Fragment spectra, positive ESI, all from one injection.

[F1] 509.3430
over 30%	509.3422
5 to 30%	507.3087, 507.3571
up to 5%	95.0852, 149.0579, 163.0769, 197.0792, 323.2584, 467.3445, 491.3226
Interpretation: Ion formula probably C27H50NaO7+. Another ion of the same compound would help confirm this. RT = 536 s

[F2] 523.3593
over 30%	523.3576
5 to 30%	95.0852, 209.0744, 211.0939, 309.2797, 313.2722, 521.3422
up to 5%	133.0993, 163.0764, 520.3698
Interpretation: Ion formula probably C28H52NaO7+. RT = 542 s

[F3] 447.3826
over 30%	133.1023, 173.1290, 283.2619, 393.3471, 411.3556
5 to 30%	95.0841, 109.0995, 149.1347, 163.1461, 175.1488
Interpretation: Composition C29H51O3+; not identified further. RT = 531 s

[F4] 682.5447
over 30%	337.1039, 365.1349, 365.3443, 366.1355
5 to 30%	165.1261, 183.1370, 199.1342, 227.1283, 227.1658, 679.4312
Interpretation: Ion formula probably C36H76NO10+. Another ion of the same compound would help confirm this. RT = 547 s

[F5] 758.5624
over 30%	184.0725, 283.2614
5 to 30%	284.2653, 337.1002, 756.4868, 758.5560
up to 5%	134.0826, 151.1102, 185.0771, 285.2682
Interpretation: C42H81NO8P+; most likely C42H80NO8P as [M+H]+. No structure assigned. This scan alone may not settle the call. RT = 519 s.
Peak formulas, by exact mass: 184.0725 C5H15NO4P+; 283.2614 C18H35O2+

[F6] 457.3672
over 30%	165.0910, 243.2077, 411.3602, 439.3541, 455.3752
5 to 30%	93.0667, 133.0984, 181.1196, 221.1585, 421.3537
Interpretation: C30H49O3+; most likely C30H48O3 as [M+H]+. No structure assigned. Some main peaks are unassigned, so the spectrum may be mixed. RT = 572 s

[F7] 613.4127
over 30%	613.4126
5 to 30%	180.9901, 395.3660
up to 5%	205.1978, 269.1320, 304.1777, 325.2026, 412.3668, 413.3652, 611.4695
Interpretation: No confident formula. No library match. RT = 520 s

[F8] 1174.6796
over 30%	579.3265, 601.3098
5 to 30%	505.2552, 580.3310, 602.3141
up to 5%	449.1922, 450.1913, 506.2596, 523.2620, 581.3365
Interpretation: Ion formula probably C56H106NO20P2+. Another ion of the same compound would help confirm this. Some main peaks are unassigned, so the spectrum may be mixed. RT = 515 s

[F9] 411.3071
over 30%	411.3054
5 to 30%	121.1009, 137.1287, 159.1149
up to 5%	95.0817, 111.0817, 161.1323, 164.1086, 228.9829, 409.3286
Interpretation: Small ions: 161.1323 C12H17+, 121.1009 C9H13+. No confident formula. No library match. RT = 534 s

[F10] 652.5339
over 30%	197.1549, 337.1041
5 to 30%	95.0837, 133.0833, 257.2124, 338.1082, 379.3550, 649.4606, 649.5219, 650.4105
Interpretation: No confident formula. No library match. RT = 580 s

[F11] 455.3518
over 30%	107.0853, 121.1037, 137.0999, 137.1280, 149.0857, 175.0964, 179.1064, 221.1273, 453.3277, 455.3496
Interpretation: Ion formula probably C30H47O3+. This scan alone may not settle the call. Some main peaks are unassigned, so the spectrum may be mixed. RT = 564 s

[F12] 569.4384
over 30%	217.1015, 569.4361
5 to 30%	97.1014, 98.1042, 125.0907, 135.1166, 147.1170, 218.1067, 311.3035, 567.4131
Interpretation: Small ions: 147.1170 C11H15+, 135.1166 C10H15+, 97.1014 C7H13+. No confident formula. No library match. RT = 580 s

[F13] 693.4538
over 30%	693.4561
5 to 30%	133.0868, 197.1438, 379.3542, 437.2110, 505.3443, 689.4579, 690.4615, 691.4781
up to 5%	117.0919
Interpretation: Composition C37H66NaO10+; not identified further. This scan alone may not settle the call. RT = 576 s

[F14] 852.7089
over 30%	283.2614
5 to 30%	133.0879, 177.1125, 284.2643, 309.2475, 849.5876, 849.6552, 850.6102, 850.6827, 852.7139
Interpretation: Ion formula probably C54H94NO6+. RT = 591 s.
Peak formulas, by exact mass: 283.2614 C18H35O2+; 852.7139 precursor

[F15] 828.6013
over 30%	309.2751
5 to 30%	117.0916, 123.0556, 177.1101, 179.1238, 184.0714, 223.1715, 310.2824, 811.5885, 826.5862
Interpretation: Composition C42H86NO14+; not identified further. This scan alone may not settle the call. Some main peaks are unassigned, so the spectrum may be mixed. RT = 525 s

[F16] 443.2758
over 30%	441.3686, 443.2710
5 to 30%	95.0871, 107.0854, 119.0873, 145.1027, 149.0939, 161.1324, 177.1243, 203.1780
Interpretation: Small ions: 161.1324 C12H17+, 107.0854 C8H11+. No confident formula. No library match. RT = 575 s

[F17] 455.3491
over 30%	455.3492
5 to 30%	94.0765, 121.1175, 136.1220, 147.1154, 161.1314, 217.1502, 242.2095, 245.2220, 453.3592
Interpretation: Ion formula probably C30H47O3+. RT = 580 s

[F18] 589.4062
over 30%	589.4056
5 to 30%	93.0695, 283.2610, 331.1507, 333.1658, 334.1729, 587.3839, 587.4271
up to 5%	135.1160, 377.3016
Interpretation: Ion formula probably C35H57O7+. This scan alone may not settle the call. RT = 589 s

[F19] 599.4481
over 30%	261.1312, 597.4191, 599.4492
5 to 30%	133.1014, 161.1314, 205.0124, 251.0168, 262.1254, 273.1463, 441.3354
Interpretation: Small ions: 161.1314 C12H17+, 133.1014 C10H13+. No confident formula. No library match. RT = 549 s

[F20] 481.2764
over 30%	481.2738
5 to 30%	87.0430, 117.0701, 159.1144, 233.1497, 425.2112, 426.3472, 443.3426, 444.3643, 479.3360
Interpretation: Ion formula probably C24H42NaO8+. Another ion of the same compound would help confirm this. RT = 515 s

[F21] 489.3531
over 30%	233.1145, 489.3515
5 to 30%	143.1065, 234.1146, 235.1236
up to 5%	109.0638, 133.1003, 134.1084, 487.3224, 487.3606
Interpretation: C28H50NaO5+; most likely C28H50O5 as [M+Na]+. No structure assigned. This scan alone may not settle the call. RT = 586 s.
Peak formulas, by exact mass: 133.1003 C10H13+; 143.1065 C8H15O2+; 233.1145 C12H18NaO3+; 489.3515 precursor

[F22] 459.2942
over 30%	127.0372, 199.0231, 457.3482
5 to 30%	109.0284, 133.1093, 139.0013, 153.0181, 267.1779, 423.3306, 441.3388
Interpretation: Ion formula probably C24H43O8+. Some main peaks are unassigned, so the spectrum may be mixed. RT = 517 s

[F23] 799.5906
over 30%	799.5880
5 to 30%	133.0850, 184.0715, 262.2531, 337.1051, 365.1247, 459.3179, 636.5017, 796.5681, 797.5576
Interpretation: No confident formula. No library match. RT = 568 s

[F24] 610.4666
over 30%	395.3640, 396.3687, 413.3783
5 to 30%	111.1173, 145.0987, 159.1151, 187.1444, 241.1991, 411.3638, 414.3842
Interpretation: Composition C35H64NO7+; not identified further. This scan alone may not settle the call. RT = 508 s

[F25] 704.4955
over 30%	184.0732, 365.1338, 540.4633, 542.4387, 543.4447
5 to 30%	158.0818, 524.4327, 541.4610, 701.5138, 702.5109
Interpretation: Neutral losses: C6H12O6 to 524.4327. No confident formula. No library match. RT = 554 s

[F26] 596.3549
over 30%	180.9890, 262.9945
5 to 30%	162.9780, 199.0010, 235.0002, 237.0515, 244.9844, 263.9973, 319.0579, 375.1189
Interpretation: Ion formula probably C28H55NO10P+. RT = 516 s.
Peak formulas, by exact mass: 162.9780 C4H4O5P+; 180.9890 C4H6O6P+; 235.0002 C7H8O7P+; 237.0515 C8H14O6P+; 244.9844 C8H6O7P+; 262.9945 C8H8O8P+

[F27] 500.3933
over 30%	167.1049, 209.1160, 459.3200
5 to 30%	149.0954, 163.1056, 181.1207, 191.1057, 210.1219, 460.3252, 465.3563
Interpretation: Ion formula probably C28H54NO6+. RT = 565 s

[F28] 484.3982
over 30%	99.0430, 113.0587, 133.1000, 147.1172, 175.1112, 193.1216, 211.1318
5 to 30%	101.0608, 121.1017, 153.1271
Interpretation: Ion formula probably C28H54NO5+. RT = 587 s.
Peak formulas, by exact mass: 99.0430 C5H7O2+; 113.0587 C6H9O2+; 121.1017 C9H13+; 133.1000 C10H13+; 147.1172 C11H15+; 153.1271 C10H17O+; 175.1112 C12H15O+; 193.1216 C12H17O2+; 211.1318 C12H19O3+

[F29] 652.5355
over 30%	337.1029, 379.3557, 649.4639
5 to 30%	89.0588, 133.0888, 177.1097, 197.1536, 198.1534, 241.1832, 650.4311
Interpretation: Small ions: 89.0588 C4H9O2+. No confident formula. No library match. RT = 578 s

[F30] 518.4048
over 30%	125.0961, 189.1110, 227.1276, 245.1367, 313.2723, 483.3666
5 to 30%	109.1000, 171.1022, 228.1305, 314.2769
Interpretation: Ion formula probably C28H56NO7+. RT = 545 s.
Peak formulas, by exact mass: 109.1000 C8H13+; 125.0961 C8H13O+; 189.1110 C9H17O4+; 227.1276 C12H19O4+; 245.1367 C12H21O5+; 313.2723 C19H37O3+; 483.3666 C28H51O6+

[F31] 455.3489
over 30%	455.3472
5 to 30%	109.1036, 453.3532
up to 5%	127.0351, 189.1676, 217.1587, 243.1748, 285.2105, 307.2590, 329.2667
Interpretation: No confident formula. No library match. RT = 579 s

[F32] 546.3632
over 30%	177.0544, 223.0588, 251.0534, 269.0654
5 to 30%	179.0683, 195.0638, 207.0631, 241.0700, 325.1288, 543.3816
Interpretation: C28H52NO9+; most likely C28H48O9 as [M+NH4]+. No structure assigned. RT = 527 s.
Peak formulas, by exact mass: 177.0544 C10H9O3+; 195.0638 C10H11O4+; 223.0588 C11H11O5+; 241.0700 C11H13O6+; 251.0534 C12H11O6+; 269.0654 C12H13O7+

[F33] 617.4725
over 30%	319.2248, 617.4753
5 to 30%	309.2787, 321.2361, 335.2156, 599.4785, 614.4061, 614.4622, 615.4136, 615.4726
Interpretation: Ion formula probably C36H66NaO6+. This scan alone may not settle the call. RT = 590 s

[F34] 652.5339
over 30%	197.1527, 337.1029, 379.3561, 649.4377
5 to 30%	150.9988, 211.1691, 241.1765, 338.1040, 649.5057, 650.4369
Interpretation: No confident formula. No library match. RT = 574 s

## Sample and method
Organism: Homo sapiens
Acquired on: maXis
Study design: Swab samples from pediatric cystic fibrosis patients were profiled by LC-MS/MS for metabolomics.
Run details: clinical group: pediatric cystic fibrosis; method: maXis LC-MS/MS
Data set: Pediatric CF samples
MassIVE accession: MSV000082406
